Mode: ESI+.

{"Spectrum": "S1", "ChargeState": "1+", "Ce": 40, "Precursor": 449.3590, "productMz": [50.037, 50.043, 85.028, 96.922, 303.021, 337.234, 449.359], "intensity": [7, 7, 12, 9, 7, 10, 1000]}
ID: Best ion formula, uncertain: C26H50NaO4+. This scan alone may not settle the call. Retention time: 375 s.

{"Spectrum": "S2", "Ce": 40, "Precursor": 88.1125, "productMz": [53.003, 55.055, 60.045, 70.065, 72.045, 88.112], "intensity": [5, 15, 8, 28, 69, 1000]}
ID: No confident match or formula. Retention time: 376 s.

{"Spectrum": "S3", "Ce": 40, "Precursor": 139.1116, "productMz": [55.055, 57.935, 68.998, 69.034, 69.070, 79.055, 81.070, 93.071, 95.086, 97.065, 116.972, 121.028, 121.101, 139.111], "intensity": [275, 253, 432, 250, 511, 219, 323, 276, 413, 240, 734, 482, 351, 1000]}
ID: The ion is C9H15O+. Retention time: 374 s.
Peak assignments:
m/z 55.055 C4H7+ (C5H8O lost)
m/z 69.034 C4H5O+ (C5H10 lost)
m/z 69.070 C5H9+ (C4H6O lost)
m/z 79.055 C6H7+ (C3H8O lost)
m/z 81.070 C6H9+ (C3H6O lost)
m/z 93.071 C7H9+ (C2H6O lost)
m/z 95.086 C7H11+ (C2H4O lost)
m/z 97.065 C6H9O+ (C3H6 lost)
m/z 121.101 C9H13+ (H2O lost)
m/z 139.111 C9H15O+ (precursor)
Ranked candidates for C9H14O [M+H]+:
8% Trans,cis-2,6-Nonadienal, CCC=CCCC=CC=O
92% not listed

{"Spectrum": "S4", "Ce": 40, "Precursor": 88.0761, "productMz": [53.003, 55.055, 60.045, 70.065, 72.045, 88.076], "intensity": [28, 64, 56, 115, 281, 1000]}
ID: C4H10NO+; most likely C4H9NO as [M+H]+. No structure assigned. The spectrum may be mixed. Retention time: 374 s.
Peak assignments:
m/z 60.045 C2H6NO+ (C2H4 lost)
m/z 70.065 C4H8N+ (H2O lost)
m/z 72.045 C3H6NO+ (CH4 lost)
m/z 88.076 C4H10NO+ (precursor)
Ranked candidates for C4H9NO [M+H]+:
18% Butyramide, CCCC(N)=O
15% Dimethylacetamide, CC(=O)N(C)C
6% Isobutyramide, CC(C)C(N)=O
6% 3-aminobut-3-en-1-ol, C=C(N)CCO
55% not listed

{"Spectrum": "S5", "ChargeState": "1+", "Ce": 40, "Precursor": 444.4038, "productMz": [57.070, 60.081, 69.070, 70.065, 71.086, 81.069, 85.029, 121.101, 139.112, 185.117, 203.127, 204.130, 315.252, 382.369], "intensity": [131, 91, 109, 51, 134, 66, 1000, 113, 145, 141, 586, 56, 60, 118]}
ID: Best ion formula, uncertain: C26H54NO4+. This scan alone may not settle the call. Retention time: 374 s.
Peak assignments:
m/z 57.070 C4H9+
m/z 69.070 C5H9+
m/z 71.086 C5H11+
m/z 81.069 C6H9+
m/z 85.029 C4H5O2+
m/z 121.101 C9H13+
m/z 139.112 C9H15O+
m/z 185.117 C10H17O3+
m/z 203.127 C10H19O4+
m/z 382.369 C24H48NO2+ (C2H6O2 lost)
Ranked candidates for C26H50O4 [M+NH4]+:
18% Dioctyl sebacate, CCCCCCCCOC(=O)CCCCCCCCC(=O)OCCCCCCCC
3% bis(6-methylheptyl) decanedioate, CC(C)CCCCCOC(=O)CCCCCCCCC(=O)OCCCCCC(C)C
79% not listed

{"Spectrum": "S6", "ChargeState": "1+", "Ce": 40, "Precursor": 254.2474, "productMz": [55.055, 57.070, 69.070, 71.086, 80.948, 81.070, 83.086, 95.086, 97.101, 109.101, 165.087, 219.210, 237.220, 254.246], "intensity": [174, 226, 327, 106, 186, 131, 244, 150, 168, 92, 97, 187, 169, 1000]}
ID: Formula candidates: C16H32NO+ (score 0.90, explains 71%). If C16H32NO+: fragment formulas: 219.210 C16H27+, 109.101 C8H13+, 97.101 C7H13+, 95.086 C7H11+, 83.086 C6H11+, 81.070 C6H9+, 71.086 C5H11+, 69.070 C5H9+, 57.070 C4H9+, 55.055 C4H7+. Precursor loses H2O + NH3 to 219.210. Retention time: 375 s.

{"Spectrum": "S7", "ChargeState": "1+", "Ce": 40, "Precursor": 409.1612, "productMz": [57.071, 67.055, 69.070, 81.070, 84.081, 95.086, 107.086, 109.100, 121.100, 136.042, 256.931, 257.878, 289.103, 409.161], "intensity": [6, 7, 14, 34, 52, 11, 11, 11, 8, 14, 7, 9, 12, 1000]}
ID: By mass alone: 107.086 C8H11+, 95.086 C7H11+, 84.081 C5H10N+, 81.070 C6H9+, 69.070 C5H9+, 67.055 C5H7+. Possible markers: 84.081 (lysine or pipecolate immonium). Retention time: 375 s.

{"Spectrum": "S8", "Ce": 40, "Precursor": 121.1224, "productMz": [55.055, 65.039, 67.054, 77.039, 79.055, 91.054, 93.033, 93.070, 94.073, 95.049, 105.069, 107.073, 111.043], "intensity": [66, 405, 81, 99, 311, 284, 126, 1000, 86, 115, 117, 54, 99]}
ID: Unknown. Retention time: 375 s.

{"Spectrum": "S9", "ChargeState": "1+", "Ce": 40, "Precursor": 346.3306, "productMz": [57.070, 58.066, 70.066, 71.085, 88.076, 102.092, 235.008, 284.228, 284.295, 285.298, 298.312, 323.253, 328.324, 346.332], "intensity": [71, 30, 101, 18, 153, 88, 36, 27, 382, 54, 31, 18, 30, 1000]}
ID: [M+H]+ of C20H43NO3; a weak lead is 2-[2-(2-hydroxyethoxy)ethyl-tetradecylamino]ethanol, CCCCCCCCCCCCCCN(CCO)CCOCCO or something close to it. Retention time: 374 s.
Peak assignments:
m/z 57.070 C4H9+
m/z 58.066 C3H8N+
m/z 70.066 C4H8N+
m/z 71.085 C5H11+
m/z 88.076 C4H10NO+
m/z 102.092 C5H12NO+
m/z 284.295 C18H38NO+ (C2H6O2 lost)
m/z 346.332 C20H44NO3+ (precursor)
Ranked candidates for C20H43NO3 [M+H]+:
52% 2-[2-(2-hydroxyethoxy)ethyl-tetradecylamino]ethanol, CCCCCCCCCCCCCCN(CCO)CCOCCO
48% not listed

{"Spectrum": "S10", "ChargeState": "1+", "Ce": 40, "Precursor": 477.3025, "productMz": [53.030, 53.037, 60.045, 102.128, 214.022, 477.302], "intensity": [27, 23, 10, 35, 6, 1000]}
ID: The ion is C22H46NaO9+. This ion alone may not settle the call. Retention time: 375 s.

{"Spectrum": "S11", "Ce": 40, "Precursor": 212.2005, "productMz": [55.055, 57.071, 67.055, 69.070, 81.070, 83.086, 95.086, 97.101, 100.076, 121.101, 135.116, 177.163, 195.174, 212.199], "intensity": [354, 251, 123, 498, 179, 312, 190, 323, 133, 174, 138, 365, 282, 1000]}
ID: Precursor loses NH3 to 195.174, H2O + NH3 to 177.163. By mass alone: 100.076 C5H10NO+, 97.101 C7H13+, 95.086 C7H11+, 83.086 C6H11+, 81.070 C6H9+, 69.070 C5H9+, 67.055 C5H7+. Retention time: 375 s.

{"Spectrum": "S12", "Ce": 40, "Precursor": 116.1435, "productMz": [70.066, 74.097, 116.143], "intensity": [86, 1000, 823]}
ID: C7H18N+; most likely C7H17N as [M+H]+. No structure assigned. Likely class: Organonitrogen compounds. Retention time: 375 s.
Peak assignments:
m/z 74.097 C4H12N+ (C3H6 lost)
m/z 116.143 C7H18N+ (precursor)
Ranked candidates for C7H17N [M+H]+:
17% Butylisopropylamine, CCCCNC(C)C
3% methanidyl(dipropyl)azanium, [CH2-][NH+](CCC)CCC
80% not listed

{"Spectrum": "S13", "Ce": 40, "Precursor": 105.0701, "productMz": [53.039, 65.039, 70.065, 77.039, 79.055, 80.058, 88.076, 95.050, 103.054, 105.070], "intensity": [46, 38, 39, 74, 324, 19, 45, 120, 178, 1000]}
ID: Precursor loses C2H4 to 77.039. By mass alone: 103.054 C8H7+, 79.055 C6H7+, 77.039 C6H5+, 65.039 C5H5+, 53.039 C4H5+. Retention time: 376 s.

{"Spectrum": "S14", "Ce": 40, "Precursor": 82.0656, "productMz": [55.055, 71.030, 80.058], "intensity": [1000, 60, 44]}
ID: Best ion formula, uncertain: C5H8N+. Retention time: 375 s.
Peak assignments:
m/z 55.055 C4H7+ (HCN lost)

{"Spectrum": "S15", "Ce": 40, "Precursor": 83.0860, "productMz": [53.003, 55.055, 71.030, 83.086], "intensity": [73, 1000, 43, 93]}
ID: Precursor loses C2H4 to 55.055. By mass alone: 55.055 C4H7+. The spectrum may be mixed. Retention time: 376 s.

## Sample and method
Organism or sample type: Homo sapiens
Acquired on: Thermo Q Exactive HF-X Orbitrap
Method: positive ion mode
Material: gastric cancer cells
Strain: SNU-668 Erastin-resistant
Genotype: non-targeting control shRNA
Sample: sample source: NC5; chromatography: Reversed phase; ACQUITY UPLC HSS T3 (100 x 2.1 mm, 1.8 µm)
Data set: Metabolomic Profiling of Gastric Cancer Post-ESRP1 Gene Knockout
